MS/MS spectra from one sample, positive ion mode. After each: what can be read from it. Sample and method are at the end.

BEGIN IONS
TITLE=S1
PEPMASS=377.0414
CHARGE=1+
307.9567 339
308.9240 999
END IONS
Likely metal adduct ion. Estimated probability 0.58. tR 451 s. Energy setting: 35.

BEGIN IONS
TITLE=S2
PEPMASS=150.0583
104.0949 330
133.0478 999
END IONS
Best ion formula, uncertain: C5H12NO2S+. A better scan would help confirm this. Much of the strong signal is not assigned to this ion. tR 455 s. Energy setting: 35.

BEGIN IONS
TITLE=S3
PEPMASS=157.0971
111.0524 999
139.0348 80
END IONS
Best ion formula, uncertain: C7H13N2O2+. Much of the strong signal is not assigned to this ion. tR 389 s. Energy setting: 35.

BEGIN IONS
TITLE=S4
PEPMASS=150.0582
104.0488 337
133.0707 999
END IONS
Best ion formula, uncertain: C5H12NO2S+. A better scan would help confirm this. Much of the strong signal is not assigned to this ion. tR 461 s. Energy setting: 35.

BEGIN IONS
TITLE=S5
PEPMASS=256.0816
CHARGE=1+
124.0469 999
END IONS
Best ion formula, uncertain: C11H14NO6+. A better scan would help confirm this. Much of the strong signal is not assigned to this ion. tR 417 s. Energy setting: 35.

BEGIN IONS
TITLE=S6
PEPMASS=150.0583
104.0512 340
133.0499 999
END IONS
Best ion formula, uncertain: C5H12NO2S+. A better scan would help confirm this. Much of the strong signal is not assigned to this ion. tR 460 s. Energy setting: 35.

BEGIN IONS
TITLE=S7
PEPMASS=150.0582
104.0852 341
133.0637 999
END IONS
Best ion formula, uncertain: C5H12NO2S+. A better scan would help confirm this. Much of the strong signal is not assigned to this ion. tR 453 s. Energy setting: 35.

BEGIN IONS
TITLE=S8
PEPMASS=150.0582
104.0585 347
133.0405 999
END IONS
Best ion formula, uncertain: C5H12NO2S+. A better scan would help confirm this. Much of the strong signal is not assigned to this ion. tR 458 s. Energy setting: 35.

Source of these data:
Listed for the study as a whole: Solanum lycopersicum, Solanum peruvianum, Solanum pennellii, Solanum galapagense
Mass spectrometer: LTQ-FT (Thermo Fisher Scientific)
Sample: cultivar: LA1589; organism: Solanum pimpinellifolium; tissue: fruit
Project: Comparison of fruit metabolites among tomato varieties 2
